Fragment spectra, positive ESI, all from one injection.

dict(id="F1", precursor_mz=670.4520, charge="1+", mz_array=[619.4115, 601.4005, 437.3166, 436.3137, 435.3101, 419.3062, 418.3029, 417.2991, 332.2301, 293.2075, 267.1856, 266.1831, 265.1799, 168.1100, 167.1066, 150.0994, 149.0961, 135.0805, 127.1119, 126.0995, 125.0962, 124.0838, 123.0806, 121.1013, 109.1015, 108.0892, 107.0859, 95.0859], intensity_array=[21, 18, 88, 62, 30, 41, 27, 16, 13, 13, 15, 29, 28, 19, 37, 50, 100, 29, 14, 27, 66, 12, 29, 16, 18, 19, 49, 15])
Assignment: Ion C36H64NO10+, likely [M+NH4]+ of C36H60O10; structure open. Elutes at 13.4 min.

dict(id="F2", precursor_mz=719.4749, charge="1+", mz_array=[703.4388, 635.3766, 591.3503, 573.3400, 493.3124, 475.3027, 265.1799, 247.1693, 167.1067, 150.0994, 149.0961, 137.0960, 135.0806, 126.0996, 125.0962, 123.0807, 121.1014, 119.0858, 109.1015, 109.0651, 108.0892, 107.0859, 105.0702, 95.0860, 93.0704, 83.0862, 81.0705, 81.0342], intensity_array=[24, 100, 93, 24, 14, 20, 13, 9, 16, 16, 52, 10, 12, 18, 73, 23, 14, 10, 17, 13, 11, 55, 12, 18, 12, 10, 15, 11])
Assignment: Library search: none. No formula scored well. Fragments with one fitting formula: 149.0961 C10H13O+, 137.0960 C9H13O+, 135.0806 C9H11O+, 125.0962 C8H13O+, 123.0807 C8H11O+, 121.1014 C9H13+, 119.0858 C9H11+, 109.1015 C8H13+, 109.0651 C7H9O+, 107.0859 C8H11+, 105.0702 C8H9+, 95.0860 C7H11+, 93.0704 C7H9+, 81.0705 C6H9+. Elutes at 12.9 min.

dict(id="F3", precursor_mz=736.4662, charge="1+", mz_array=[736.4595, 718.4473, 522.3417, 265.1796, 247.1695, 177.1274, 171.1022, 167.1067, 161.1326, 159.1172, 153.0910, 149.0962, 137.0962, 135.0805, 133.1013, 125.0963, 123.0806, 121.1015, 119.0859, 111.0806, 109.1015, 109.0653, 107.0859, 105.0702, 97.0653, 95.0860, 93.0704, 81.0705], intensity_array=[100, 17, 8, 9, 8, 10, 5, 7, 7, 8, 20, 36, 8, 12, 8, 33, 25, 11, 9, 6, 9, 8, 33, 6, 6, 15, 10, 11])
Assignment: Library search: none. Candidate ion formulas, none certain: C37H70NO11S+ 0.70. Assuming C37H70NO11S+: peaks explained: 265.1796 C16H25O3+, 247.1695 C16H23O2+, 177.1274 C12H17O+, 171.1022 C9H15O3+, 167.1067 C10H15O2+, 161.1326 C12H17+, 159.1172 C12H15+, 153.0910 C9H13O2+, 149.0962 C10H13O+, 137.0962 C9H13O+, 135.0805 C9H11O+, 133.1013 C10H13+, 125.0963 C8H13O+, 123.0806 C8H11O+, 121.1015 C9H13+, 119.0859 C9H11+, 111.0806 C7H11O+, 109.1015 C8H13+, 109.0653 C7H9O+, 107.0859 C8H11+, 105.0702 C8H9+, 97.0653 C6H9O+, 95.0860 C7H11+, 93.0704 C7H9+, 81.0705 C6H9+. Elutes at 13.1 min.

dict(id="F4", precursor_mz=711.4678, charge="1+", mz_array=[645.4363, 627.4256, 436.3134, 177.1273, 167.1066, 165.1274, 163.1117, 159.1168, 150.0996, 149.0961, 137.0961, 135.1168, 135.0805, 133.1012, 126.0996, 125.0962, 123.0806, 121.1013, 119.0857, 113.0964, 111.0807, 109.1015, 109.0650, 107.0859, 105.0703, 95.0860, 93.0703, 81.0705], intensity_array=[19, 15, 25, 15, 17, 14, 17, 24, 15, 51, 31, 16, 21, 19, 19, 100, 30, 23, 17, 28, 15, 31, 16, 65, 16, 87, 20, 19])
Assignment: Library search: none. Candidate ion formulas, none certain: C39H67O11+ 0.85. If right, neutral C39H66O11, [M+H]+. Assuming C39H67O11+: main product ions: 645.4363 C38H61O8+, 627.4256 C38H59O7+, 177.1273 C12H17O+, 167.1066 C10H15O2+, 165.1274 C11H17O+, 163.1117 C11H15O+, 159.1168 C12H15+, 149.0961 C10H13O+, 137.0961 C9H13O+, 135.1168 C10H15+, 135.0805 C9H11O+, 133.1012 C10H13+, 125.0962 C8H13O+, 123.0806 C8H11O+, 121.1013 C9H13+, 119.0857 C9H11+, 113.0964 C7H13O+, 111.0807 C7H11O+, 109.1015 C8H13+, 109.0650 C7H9O+, 107.0859 C8H11+, 105.0703 C8H9+, 95.0860 C7H11+, 93.0703 C7H9+, 81.0705 C6H9+. Elutes at 12.7 min.

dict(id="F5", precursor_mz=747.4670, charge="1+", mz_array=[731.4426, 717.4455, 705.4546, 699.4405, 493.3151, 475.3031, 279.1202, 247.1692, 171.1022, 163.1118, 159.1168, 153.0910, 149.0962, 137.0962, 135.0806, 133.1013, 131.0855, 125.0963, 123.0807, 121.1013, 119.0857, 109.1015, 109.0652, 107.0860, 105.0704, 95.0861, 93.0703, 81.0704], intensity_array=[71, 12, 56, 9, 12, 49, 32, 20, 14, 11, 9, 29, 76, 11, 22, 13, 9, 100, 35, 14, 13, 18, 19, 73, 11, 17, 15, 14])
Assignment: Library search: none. No formula scored well. Fragments with one fitting formula: 171.1022 C9H15O3+, 163.1118 C11H15O+, 159.1168 C12H15+, 149.0962 C10H13O+, 137.0962 C9H13O+, 135.0806 C9H11O+, 133.1013 C10H13+, 131.0855 C10H11+, 125.0963 C8H13O+, 123.0807 C8H11O+, 121.1013 C9H13+, 119.0857 C9H11+, 109.1015 C8H13+, 109.0652 C7H9O+, 107.0860 C8H11+, 105.0704 C8H9+, 95.0861 C7H11+, 93.0703 C7H9+, 81.0704 C6H9+. Elutes at 13.3 min.

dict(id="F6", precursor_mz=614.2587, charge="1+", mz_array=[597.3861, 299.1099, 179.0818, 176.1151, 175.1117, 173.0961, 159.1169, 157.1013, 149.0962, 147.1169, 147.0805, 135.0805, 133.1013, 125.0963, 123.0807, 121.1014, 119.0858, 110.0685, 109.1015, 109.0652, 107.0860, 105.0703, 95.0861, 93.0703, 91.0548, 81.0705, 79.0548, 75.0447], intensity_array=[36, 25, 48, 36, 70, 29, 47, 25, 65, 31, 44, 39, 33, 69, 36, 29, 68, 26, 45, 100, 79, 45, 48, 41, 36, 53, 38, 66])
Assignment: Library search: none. Candidate ion formulas, none certain: C32H40NO11+ 0.13. Fragments with one fitting formula: 159.1169 C12H15+, 157.1013 C12H13+, 149.0962 C10H13O+, 147.1169 C11H15+, 135.0805 C9H11O+, 133.1013 C10H13+, 125.0963 C8H13O+, 123.0807 C8H11O+, 121.1014 C9H13+, 119.0858 C9H11+, 109.1015 C8H13+, 109.0652 C7H9O+, 107.0860 C8H11+, 105.0703 C8H9+, 95.0861 C7H11+, 93.0703 C7H9+, 91.0548 C7H7+, 81.0705 C6H9+. Possible markers: 91.0548 (benzyl or tropylium). Elutes at 12.6 min.

dict(id="F7", precursor_mz=741.5258, charge="1+", mz_array=[675.4546, 657.4504, 639.4393, 265.1797, 247.1691, 177.1273, 167.1066, 163.1118, 159.1168, 153.0909, 150.0994, 149.0961, 137.0960, 135.0805, 133.1013, 126.0995, 125.0962, 123.0806, 121.1013, 119.0857, 111.0807, 109.1015, 109.0651, 107.0859, 105.0702, 95.0860, 93.0704, 81.0704], intensity_array=[31, 70, 23, 19, 12, 14, 28, 11, 21, 13, 11, 72, 16, 22, 16, 11, 100, 32, 21, 13, 11, 26, 16, 70, 16, 27, 18, 20], ann=["", "", "C38H59N2O6+", "C16H25O3+", "C16H23O2+", "C12H17O+", "C10H15O2+", "C11H15O+", "C12H15+", "C9H13O2+", "", "C10H13O+", "C9H13O+", "C9H11O+", "C10H13+", "", "C8H13O+", "C8H11O+", "C9H13+", "C9H11+", "C7H11O+", "C8H13+", "C7H9O+", "C8H11+", "C8H9+", "C7H11+", "C7H9+", "C6H9+"])
Assignment: Ion formula probably C40H73N2O10+. Elutes at 13.4 min.

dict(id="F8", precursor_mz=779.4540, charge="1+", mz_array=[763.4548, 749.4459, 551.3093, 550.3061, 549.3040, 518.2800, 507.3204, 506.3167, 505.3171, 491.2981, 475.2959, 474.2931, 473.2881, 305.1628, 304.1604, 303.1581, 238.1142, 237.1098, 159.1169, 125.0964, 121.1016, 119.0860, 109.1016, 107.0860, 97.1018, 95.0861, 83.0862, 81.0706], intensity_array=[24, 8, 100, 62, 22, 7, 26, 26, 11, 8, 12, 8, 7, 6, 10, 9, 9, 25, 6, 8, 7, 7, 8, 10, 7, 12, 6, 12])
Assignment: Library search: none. No formula scored well. Fragments with one fitting formula: 159.1169 C12H15+, 125.0964 C8H13O+, 121.1016 C9H13+, 119.0860 C9H11+, 109.1016 C8H13+, 107.0860 C8H11+, 97.1018 C7H13+, 95.0861 C7H11+. Elutes at 12.7 min.

dict(id="F9", precursor_mz=657.4384, charge="1+", mz_array=[640.4327, 167.1068, 159.1168, 153.0911, 150.0995, 149.0961, 137.0961, 135.0804, 133.1013, 131.0857, 127.1118, 126.0995, 125.0963, 123.0807, 121.1014, 119.0858, 111.0807, 110.1048, 109.1016, 109.0652, 108.0892, 107.0859, 105.0704, 99.0809, 95.0860, 93.0704, 81.0705, 79.0548], intensity_array=[16, 12, 19, 24, 36, 100, 18, 25, 22, 13, 17, 23, 85, 42, 29, 22, 15, 16, 63, 23, 23, 81, 16, 15, 28, 21, 24, 13], ann=["C39H60O7+•", "C10H15O2+", "C12H15+", "C9H13O2+", "", "C10H13O+", "C9H13O+", "C9H11O+", "C10H13+", "C10H11+", "C8H15O+", "", "C8H13O+", "C8H11O+", "C9H13+", "C9H11+", "C7H11O+", "", "C8H13+", "C7H9O+", "", "C8H11+", "C8H9+", "C6H11O+", "C7H11+", "C7H9+", "C6H9+", "C6H7+"])
Assignment: [M+H]+ of C39H60O8; a weak lead is C=CC=CCCC1OC2CCC3(C)OC4C(O)CC5(C)OC(CCC=C(C)C(C)=CC=O)C(C)CC5OC4CC3OC2CCC1(C)O or something close to it. Elutes at 13.4 min.
Ranked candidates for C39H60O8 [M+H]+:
  C=CC=CCCC1OC2CCC3(C)OC4C(O)CC5(C)OC(CCC=C(C)C(C)=CC=O)C(C)CC5OC4CC3OC2CCC1(C)O 0.21
  C=CC=CCCC1CC(C)(O)CC2OC3CC4OC5CC(C)C(CCC=C(C)C(C)=CC=O)OC5(C)CC(O)C4OC3(C)CCC2O1 0.10
  not listed 0.69

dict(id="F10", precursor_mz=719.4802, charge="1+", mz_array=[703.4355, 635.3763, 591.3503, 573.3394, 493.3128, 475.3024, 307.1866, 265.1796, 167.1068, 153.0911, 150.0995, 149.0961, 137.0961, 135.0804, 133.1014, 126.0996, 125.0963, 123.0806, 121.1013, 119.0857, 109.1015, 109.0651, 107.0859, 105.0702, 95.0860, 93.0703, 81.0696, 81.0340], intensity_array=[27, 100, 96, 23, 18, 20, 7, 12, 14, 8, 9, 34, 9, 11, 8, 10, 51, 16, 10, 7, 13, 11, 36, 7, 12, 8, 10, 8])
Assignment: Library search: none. No formula scored well. Fragments with one fitting formula: 149.0961 C10H13O+, 137.0961 C9H13O+, 135.0804 C9H11O+, 133.1014 C10H13+, 125.0963 C8H13O+, 123.0806 C8H11O+, 121.1013 C9H13+, 119.0857 C9H11+, 109.1015 C8H13+, 109.0651 C7H9O+, 107.0859 C8H11+, 105.0702 C8H9+, 95.0860 C7H11+, 93.0703 C7H9+, 81.0696 C6H9+, 81.0340 C5H5O+. Elutes at 12.9 min.

dict(id="F11", precursor_mz=741.5256, charge="1+", mz_array=[675.4569, 657.4520, 639.4404, 265.1796, 247.1693, 177.1274, 167.1066, 163.1117, 159.1168, 153.0909, 150.0995, 149.0961, 137.0961, 135.0805, 133.1012, 126.0995, 125.0962, 123.0806, 121.1013, 119.0857, 111.0807, 109.1015, 109.0650, 107.0859, 105.0701, 95.0860, 93.0704, 81.0705], intensity_array=[33, 81, 23, 17, 14, 15, 30, 11, 21, 14, 12, 72, 16, 28, 18, 13, 100, 35, 21, 16, 13, 23, 19, 74, 16, 28, 18, 20], ann=["", "", "", "C16H25O3+", "C16H23O2+", "C12H17O+", "C10H15O2+", "C11H15O+", "C12H15+", "C9H13O2+", "", "C10H13O+", "C9H13O+", "C9H11O+", "C10H13+", "", "C8H13O+", "C8H11O+", "C9H13+", "C9H11+", "C7H11O+", "C8H13+", "C7H9O+", "C8H11+", "C8H9+", "C7H11+", "C7H9+", "C6H9+"])
Assignment: Ion formula probably C40H73N2O10+. Elutes at 13.4 min.

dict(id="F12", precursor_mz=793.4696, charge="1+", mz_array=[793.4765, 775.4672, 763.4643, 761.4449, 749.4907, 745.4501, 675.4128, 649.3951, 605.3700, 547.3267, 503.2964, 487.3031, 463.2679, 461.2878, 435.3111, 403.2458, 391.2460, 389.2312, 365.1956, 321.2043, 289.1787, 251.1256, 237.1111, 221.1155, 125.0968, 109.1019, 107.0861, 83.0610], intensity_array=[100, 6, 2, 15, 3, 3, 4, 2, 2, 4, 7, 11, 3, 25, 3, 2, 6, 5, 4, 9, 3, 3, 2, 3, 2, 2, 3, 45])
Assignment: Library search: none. No formula scored well. Neutral losses: CH4O to 761.4449. Fragments with one fitting formula: 125.0968 C8H13O+, 107.0861 C8H11+, 83.0610 C4H7N2+. Elutes at 13.2 min.

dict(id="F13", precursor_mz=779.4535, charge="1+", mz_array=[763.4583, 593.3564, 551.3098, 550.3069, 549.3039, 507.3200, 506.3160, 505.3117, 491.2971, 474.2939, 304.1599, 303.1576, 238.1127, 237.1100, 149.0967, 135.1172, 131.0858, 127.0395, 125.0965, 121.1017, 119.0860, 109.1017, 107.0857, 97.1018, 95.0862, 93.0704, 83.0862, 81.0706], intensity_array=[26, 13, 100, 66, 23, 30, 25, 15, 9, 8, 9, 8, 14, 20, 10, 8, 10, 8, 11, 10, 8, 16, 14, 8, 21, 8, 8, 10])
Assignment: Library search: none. No formula scored well. Fragments with one fitting formula: 149.0967 C10H13O+, 135.1172 C10H15+, 131.0858 C10H11+, 127.0395 C6H7O3+, 125.0965 C8H13O+, 121.1017 C9H13+, 119.0860 C9H11+, 109.1017 C8H13+, 107.0857 C8H11+, 97.1018 C7H13+, 93.0704 C7H9+. Elutes at 12.7 min.

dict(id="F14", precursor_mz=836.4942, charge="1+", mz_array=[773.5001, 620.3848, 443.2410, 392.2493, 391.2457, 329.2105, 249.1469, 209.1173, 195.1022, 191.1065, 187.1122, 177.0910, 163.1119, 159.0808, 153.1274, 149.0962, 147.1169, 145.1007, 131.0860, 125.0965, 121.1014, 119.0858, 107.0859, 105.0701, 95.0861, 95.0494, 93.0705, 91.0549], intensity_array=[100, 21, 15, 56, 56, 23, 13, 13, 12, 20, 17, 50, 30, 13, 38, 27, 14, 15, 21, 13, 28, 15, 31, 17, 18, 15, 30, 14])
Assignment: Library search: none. No formula scored well. Fragments with one fitting formula: 163.1119 C11H15O+, 153.1274 C10H17O+, 149.0962 C10H13O+, 147.1169 C11H15+, 131.0860 C10H11+, 125.0965 C8H13O+, 121.1014 C9H13+, 119.0858 C9H11+, 107.0859 C8H11+, 105.0701 C8H9+, 95.0861 C7H11+, 95.0494 C6H7O+, 93.0705 C7H9+. Elutes at 13.1 min.

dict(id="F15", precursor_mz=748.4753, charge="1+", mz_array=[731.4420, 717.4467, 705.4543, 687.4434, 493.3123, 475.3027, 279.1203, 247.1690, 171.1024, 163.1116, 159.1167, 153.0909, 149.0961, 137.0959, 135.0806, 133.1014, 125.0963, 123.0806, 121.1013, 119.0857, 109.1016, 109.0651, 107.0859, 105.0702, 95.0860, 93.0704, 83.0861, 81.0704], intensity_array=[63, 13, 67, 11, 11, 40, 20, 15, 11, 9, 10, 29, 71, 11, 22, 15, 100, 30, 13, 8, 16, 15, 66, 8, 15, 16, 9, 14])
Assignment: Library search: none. No formula scored well. Fragments with one fitting formula: 171.1024 C9H15O3+, 163.1116 C11H15O+, 159.1167 C12H15+, 149.0961 C10H13O+, 137.0959 C9H13O+, 135.0806 C9H11O+, 133.1014 C10H13+, 125.0963 C8H13O+, 123.0806 C8H11O+, 121.1013 C9H13+, 119.0857 C9H11+, 109.1016 C8H13+, 109.0651 C7H9O+, 107.0859 C8H11+, 105.0702 C8H9+, 95.0860 C7H11+, 93.0704 C7H9+, 83.0861 C6H11+, 81.0704 C6H9+. Elutes at 13.3 min.

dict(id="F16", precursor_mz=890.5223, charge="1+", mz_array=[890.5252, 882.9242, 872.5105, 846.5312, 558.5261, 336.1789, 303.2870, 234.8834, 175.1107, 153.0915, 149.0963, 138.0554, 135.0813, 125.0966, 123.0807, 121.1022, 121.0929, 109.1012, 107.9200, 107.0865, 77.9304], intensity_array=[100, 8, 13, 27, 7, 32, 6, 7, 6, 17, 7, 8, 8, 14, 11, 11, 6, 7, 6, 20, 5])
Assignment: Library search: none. No formula scored well. Fragments with one fitting formula: 153.0915 C9H13O2+, 149.0963 C10H13O+, 138.0554 C7H8NO2+, 125.0966 C8H13O+, 123.0807 C8H11O+, 109.1012 C8H13+. Elutes at 13.4 min.

dict(id="F17", precursor_mz=657.4363, charge="1+", mz_array=[265.1794, 167.1067, 163.1117, 159.1168, 150.0995, 149.0961, 137.0961, 135.1168, 135.0805, 133.1013, 127.1119, 126.0996, 125.0963, 123.0807, 121.1014, 119.0858, 111.0808, 110.1049, 109.1015, 109.0651, 108.0892, 107.0859, 105.0703, 99.0809, 95.0860, 93.0704, 81.0705, 79.0548], intensity_array=[15, 28, 16, 17, 34, 100, 21, 15, 28, 23, 21, 24, 84, 44, 32, 24, 16, 15, 72, 27, 21, 88, 18, 34, 36, 23, 24, 14], ann=["C16H25O3+", "C10H15O2+", "C11H15O+", "C12H15+", "", "C10H13O+", "C9H13O+", "C10H15+", "C9H11O+", "C10H13+", "C8H15O+", "", "C8H13O+", "C8H11O+", "C9H13+", "C9H11+", "C7H11O+", "", "C8H13+", "C7H9O+", "", "C8H11+", "C8H9+", "C6H11O+", "C7H11+", "C7H9+", "C6H9+", "C6H7+"])
Assignment: [M+H]+ of C39H60O8; a weak lead is C=CC=CCCC1OC2CCC3(C)OC4C(O)CC5(C)OC(CCC=C(C)C(C)=CC=O)C(C)CC5OC4CC3OC2CCC1(C)O or something close to it. Elutes at 13.1 min.
Ranked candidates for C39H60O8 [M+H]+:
  C=CC=CCCC1OC2CCC3(C)OC4C(O)CC5(C)OC(CCC=C(C)C(C)=CC=O)C(C)CC5OC4CC3OC2CCC1(C)O 0.21
  C=CC=CCCC1CC(C)(O)CC2OC3CC4OC5CC(C)C(CCC=C(C)C(C)=CC=O)OC5(C)CC(O)C4OC3(C)CCC2O1 0.10
  not listed 0.69

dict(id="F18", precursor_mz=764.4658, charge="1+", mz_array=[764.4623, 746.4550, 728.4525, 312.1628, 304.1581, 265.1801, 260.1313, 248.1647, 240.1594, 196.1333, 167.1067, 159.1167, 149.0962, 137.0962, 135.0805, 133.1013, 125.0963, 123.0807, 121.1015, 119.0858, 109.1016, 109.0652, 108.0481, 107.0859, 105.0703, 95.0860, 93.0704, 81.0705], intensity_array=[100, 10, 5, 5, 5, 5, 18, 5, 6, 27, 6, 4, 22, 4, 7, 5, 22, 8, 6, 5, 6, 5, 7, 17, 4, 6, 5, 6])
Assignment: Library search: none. No formula scored well. Fragments with one fitting formula: 159.1167 C12H15+, 149.0962 C10H13O+, 137.0962 C9H13O+, 135.0805 C9H11O+, 133.1013 C10H13+, 125.0963 C8H13O+, 123.0807 C8H11O+, 121.1015 C9H13+, 119.0858 C9H11+, 109.1016 C8H13+, 109.0652 C7H9O+, 107.0859 C8H11+, 105.0703 C8H9+, 95.0860 C7H11+, 93.0704 C7H9+. Elutes at 13.0 min.

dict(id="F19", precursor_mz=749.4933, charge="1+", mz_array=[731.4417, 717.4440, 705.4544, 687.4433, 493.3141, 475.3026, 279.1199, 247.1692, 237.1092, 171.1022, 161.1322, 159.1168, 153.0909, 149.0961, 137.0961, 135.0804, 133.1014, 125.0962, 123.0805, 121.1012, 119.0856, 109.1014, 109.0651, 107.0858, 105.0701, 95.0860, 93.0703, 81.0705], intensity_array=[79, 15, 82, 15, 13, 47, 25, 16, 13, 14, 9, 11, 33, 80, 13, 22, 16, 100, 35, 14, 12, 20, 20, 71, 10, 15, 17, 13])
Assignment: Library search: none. No formula scored well. Fragments with one fitting formula: 171.1022 C9H15O3+, 159.1168 C12H15+, 149.0961 C10H13O+, 137.0961 C9H13O+, 135.0804 C9H11O+, 133.1014 C10H13+, 125.0962 C8H13O+, 123.0805 C8H11O+, 121.1012 C9H13+, 119.0856 C9H11+, 109.1014 C8H13+, 109.0651 C7H9O+, 107.0858 C8H11+, 105.0701 C8H9+, 95.0860 C7H11+, 93.0703 C7H9+, 81.0705 C6H9+. Elutes at 13.4 min.

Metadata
Species: Streptomyces sp. 11-1-2
Instrument: Q Exactive
Preparation in this study: Agar plate cultures extracted with ethyl acetate, dried, redissolved in methanol; Vanquish UHPLC, C18 column, water/acetonitrile with formic acid gradient, Q Exactive Orbitrap, mixed polarity mode.
Material: agar culture ethyl acetate extract
Genotype: wild type
Medium: yeast extract-malt extract-starch agar
Strain: 11-1-2
Time: 14 days
Data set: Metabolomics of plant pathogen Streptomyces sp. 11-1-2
